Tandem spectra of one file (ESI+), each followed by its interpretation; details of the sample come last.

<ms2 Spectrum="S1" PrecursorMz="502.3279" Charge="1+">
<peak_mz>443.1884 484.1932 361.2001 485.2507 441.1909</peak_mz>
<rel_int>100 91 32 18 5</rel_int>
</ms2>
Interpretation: Ion formula probably C26H49NO6P+. A better scan would help confirm this. Some main peaks are unassigned, so the spectrum may be mixed. tR 6.9 min.

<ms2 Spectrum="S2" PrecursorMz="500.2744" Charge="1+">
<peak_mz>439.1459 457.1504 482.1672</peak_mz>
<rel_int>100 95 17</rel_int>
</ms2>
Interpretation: Ion formula C23H44NNaO7P+; adduct and structure open. A better scan would help confirm this. Some main peaks are unassigned, so the spectrum may be mixed. tR 7.1 min.

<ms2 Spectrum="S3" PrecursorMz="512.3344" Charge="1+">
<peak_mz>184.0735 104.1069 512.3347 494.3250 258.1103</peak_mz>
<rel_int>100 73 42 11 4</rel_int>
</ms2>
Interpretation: Tentatively the lipid LPC 16:0;O (C24H50NO8P, [M+H]+). (p = 0.99). tR 6.7 min.
Assigned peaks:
- 104.1069: C5H14NO+
- 184.0735: C5H15NO4P+
- 258.1103: C8H21NO6P+
- 494.3250: C24H49NO7P+
- 512.3347: C24H51NO8P+ (precursor)

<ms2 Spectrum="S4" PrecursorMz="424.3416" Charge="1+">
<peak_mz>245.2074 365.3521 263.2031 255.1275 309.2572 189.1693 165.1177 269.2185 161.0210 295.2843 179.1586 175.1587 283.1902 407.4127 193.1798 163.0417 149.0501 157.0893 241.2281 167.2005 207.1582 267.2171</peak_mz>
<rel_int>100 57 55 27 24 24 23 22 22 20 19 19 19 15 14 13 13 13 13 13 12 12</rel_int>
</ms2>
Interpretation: Ion formula probably C25H46NO4+. A better scan would help confirm this. Some main peaks are unassigned, so the spectrum may be mixed. tR 6.7 min.

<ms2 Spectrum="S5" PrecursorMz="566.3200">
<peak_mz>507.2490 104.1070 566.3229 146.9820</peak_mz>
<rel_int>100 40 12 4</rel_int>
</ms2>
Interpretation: Likely the lipid LPC 20:4 (C28H50NO7P, [M+Na]+). (p = 0.89). tR 6.7 min.
Assigned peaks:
- 104.1070: C5H14NO+
- 146.9820: C2H5NaO4P+
- 507.2490: C25H41NaO7P+
- 566.3229: C28H50NNaO7P+ (precursor)

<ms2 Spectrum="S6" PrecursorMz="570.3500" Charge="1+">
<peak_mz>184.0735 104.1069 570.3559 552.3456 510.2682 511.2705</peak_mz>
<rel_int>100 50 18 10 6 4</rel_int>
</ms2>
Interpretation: Low-mass fragments fit 104.1069 C5H14NO+. Possible markers: 104.1069 (choline). Tentative formulas, best first: C30H49N3NaO6+ (score 0.16, explains 83%). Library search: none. tR 7.3 min.

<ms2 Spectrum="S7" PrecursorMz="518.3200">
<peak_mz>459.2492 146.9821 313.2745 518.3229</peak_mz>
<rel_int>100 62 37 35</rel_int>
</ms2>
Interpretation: Tentatively the lipid LPC 16:0 (C24H50NO7P, [M+Na]+). (p = 0.64). tR 7.2 min.
Assigned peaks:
- 146.9821: C2H5NaO4P+
- 313.2745: C19H37O3+
- 459.2492: C21H41NaO7P+
- 518.3229: C24H50NNaO7P+ (precursor)

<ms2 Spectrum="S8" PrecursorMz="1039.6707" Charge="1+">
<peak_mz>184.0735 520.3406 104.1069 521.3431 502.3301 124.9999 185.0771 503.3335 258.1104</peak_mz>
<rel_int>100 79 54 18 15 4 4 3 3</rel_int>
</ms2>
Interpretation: Ion formula probably C52H101N2O14P2+. Likely class: Glycerophospholipids. (p = 0.84). tR 6.9 min.
Assigned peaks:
- 104.1069: C5H14NO+
- 184.0735: C5H15NO4P+

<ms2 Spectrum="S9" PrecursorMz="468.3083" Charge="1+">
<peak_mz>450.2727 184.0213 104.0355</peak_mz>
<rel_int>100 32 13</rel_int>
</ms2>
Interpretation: Ion formula C22H47NO7P+; adduct and structure open. Likely class: Glycerophospholipids. A better scan would help confirm this. (p = 0.90). tR 6.3 min.

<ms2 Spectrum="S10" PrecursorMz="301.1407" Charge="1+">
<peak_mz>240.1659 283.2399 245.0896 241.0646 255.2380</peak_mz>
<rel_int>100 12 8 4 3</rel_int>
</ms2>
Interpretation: Ion formula C16H22NaO4+; adduct and structure open. Another ion of the same compound would help confirm this. Some main peaks are unassigned, so the spectrum may be mixed. tR 7.2 min.

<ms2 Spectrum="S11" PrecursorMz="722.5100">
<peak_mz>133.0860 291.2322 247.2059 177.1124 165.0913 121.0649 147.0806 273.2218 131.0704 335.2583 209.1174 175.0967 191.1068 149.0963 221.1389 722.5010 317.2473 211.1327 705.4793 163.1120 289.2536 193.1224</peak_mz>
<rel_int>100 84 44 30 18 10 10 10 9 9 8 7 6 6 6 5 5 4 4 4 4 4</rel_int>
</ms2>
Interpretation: Tentative formulas, best first: C41H73NO7P+ (score 0.71, explains 97%); C43H68N3O6+ (score 0.15, explains 97%). If right, neutral C41H72NO7P, [M+H]+. If C41H73NO7P+: fragments: 335.2583 C21H35O3+, 317.2473 C21H33O2+, 291.2322 C19H31O2+, 273.2218 C19H29O+, 247.2059 C17H27O+, 211.1327 C12H19O3+, 209.1174 C12H17O3+, 191.1068 C12H15O2+, 175.0967 C8H15O4+, 165.0913 C10H13O2+, 149.0963 C10H13O+, 147.0806 C10H11O+, 131.0704 C6H11O3+, 121.0649 C8H9O+. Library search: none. tR 6.4 min.

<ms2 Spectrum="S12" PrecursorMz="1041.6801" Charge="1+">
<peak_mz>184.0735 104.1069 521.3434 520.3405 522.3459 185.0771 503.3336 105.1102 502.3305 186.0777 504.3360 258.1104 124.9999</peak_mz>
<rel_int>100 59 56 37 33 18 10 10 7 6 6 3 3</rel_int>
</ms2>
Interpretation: Ion formula probably C52H101N2O14P2+. What was isolated is the M+2 isotope of that ion. (p = 0.72). tR 6.9 min.

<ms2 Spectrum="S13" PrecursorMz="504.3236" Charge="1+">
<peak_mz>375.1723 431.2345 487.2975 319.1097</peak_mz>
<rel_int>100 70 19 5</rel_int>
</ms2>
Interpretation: Ion formula probably C29H47NO4P+. (p = 0.59). tR 6.2 min.
Possible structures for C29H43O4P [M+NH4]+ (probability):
- CC(C)(C)c1cc2c(c(C(C)(C)C)c1)OP(=O)(O)Oc1c(cc(C(C)(C)C)cc1C(C)(C)C)C2 0.47
- not listed 0.53
Assigned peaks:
- 319.1097: C17H20O4P+
- 375.1723: C21H28O4P+
- 431.2345: C25H36O4P+
- 487.2975: C29H44O4P+

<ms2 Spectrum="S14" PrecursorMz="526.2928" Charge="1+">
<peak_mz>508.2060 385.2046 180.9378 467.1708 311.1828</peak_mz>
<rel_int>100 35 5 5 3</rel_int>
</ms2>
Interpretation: Ion formula C27H45NO7P+; adduct and structure open. A better scan would help confirm this. Some main peaks are unassigned, so the spectrum may be mixed. tR 6.7 min.

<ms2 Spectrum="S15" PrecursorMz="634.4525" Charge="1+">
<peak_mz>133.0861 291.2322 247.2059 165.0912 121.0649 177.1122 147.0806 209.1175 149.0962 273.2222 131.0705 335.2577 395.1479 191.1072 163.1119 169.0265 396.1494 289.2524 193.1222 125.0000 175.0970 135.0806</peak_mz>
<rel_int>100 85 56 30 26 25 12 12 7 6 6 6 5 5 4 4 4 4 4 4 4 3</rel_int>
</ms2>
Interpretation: Tentatively Nonoxynol-9, CCCCCCCCCc1ccc(OCCOCCOCCOCCOCCOCCOCCOCCOCCO)cc1 (C33H60O10, [M+NH4]+). Likely class: Phenol ethers. (p = 0.52). tR 6.6 min.
Possible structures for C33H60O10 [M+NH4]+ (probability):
- Nonoxynol-9, CCCCCCCCCc1ccc(OCCOCCOCCOCCOCCOCCOCCOCCOCCO)cc1 0.52
- CCC(C)CCC(CC)c1ccc(OCCOCCOCCOCCOCCOCCOCCOCCOCCO)cc1 0.07
- CCC(C)CC(C)(CC)c1ccc(OCCOCCOCCOCCOCCOCCOCCOCCOCCO)cc1 0.06
- CCCCCCC(C)(C)c1ccc(OCCOCCOCCOCCOCCOCCOCCOCCOCCO)cc1 0.05
- not listed 0.30
Assigned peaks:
- 121.0649: C8H9O+
- 131.0705: C6H11O3+
- 133.0861: C6H13O3+
- 147.0806: C10H11O+
- 149.0962: C10H13O+
- 163.1119: C11H15O+
- 165.0912: C10H13O2+
- 177.1122: C8H17O4+
- 191.1072: C12H15O2+
- 209.1175: C12H17O3+
- 247.2059: C17H27O+
- 273.2222: C19H29O+
- 291.2322: C19H31O2+
- 335.2577: C21H35O3+

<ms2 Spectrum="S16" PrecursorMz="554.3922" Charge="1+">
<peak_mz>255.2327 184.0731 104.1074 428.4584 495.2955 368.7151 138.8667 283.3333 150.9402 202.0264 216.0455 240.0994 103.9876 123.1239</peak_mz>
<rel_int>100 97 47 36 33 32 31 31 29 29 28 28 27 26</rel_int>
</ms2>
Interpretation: Ion formula probably C26H57N3O7P+. A better scan would help confirm this. (p = 0.71). tR 7.3 min.
Assigned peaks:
- 104.1074: C5H14NO+
- 184.0731: C5H15NO4P+
- 202.0264: C7H9NO4P+
- 240.0994: C8H19NO5P+
- 255.2327: C16H31O2+

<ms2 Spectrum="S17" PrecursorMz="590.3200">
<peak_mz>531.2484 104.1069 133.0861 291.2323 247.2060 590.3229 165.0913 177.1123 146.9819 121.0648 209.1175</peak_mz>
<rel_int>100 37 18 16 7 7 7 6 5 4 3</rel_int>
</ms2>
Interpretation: Tentatively the lipid LPC 22:6 (C30H50NO7P, [M+Na]+). (p = 0.64). tR 6.6 min.
Assigned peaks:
- 104.1069: C5H14NO+
- 146.9819: C2H5NaO4P+
- 165.0913: C10H13O2+
- 247.2060: C17H27O+
- 291.2323: C19H31O2+
- 531.2484: C27H41NaO7P+
- 590.3229: C30H50NNaO7P+ (precursor)

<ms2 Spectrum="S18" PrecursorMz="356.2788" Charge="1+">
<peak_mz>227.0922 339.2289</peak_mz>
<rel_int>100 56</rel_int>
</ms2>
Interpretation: Ion formula C20H38NO4+; adduct and structure open. A better scan would help confirm this. Some main peaks are unassigned, so the spectrum may be mixed. tR 6.5 min.

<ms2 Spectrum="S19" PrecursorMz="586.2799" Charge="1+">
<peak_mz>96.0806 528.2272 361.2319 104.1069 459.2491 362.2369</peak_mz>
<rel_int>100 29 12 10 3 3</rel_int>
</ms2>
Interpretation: Low-mass fragments fit 104.1069 C5H14NO+, 96.0806 C6H10N+. Formula: undetermined. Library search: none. tR 7.4 min.

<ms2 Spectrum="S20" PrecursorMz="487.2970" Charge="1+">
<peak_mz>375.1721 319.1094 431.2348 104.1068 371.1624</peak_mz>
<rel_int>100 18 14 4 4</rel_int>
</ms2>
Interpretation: Tentatively CC(C)(C)c1cc2c(c(C(C)(C)C)c1)OP(=O)(O)Oc1c(cc(C(C)(C)C)cc1C(C)(C)C)C2 (C29H43O4P, [M+H]+). Likely class: Organic phosphoric acids and derivatives. (p = 0.52). tR 6.2 min.
Possible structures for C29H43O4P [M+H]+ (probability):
- CC(C)(C)c1cc2c(c(C(C)(C)C)c1)OP(=O)(O)Oc1c(cc(C(C)(C)C)cc1C(C)(C)C)C2 0.52
- CC(C)(C)c1ccc2c(C(C)(C)C)c1Cc1c(C(C)(C)C)ccc(c1C(C)(C)C)OP(=O)(O)O2 0.04
- COP1(=O)Oc2c(cc(C(C)(C)C)cc2C(C)(C)C)-c2cc(C(C)(C)C)cc(C(C)(C)C)c2O1 0.04
- CC(C)(C)c1cc2c(c(C(C)(C)C)c1)Cc1c(cc(C(C)(C)C)cc1C(C)(C)C)OP(=O)(O)O2 0.04
- not listed 0.36
Assigned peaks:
- 319.1094: C17H20O4P+
- 375.1721: C21H28O4P+
- 431.2348: C25H36O4P+

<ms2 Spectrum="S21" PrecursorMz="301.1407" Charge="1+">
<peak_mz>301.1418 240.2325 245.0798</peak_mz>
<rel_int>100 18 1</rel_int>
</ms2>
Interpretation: Ion formula C16H22NaO4+; adduct and structure open. Another ion of the same compound would help confirm this. tR 6.5 min.

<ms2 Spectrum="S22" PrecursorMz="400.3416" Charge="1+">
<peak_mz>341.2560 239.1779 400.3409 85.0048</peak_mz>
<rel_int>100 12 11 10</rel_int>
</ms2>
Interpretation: Ion formula C23H46NO4+; adduct and structure open. tR 7.2 min.

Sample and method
Acquired on: LTQ Velos ETD
Method: LC-MS/MS lipidomics, positive mode
Run type: pooled QC
Data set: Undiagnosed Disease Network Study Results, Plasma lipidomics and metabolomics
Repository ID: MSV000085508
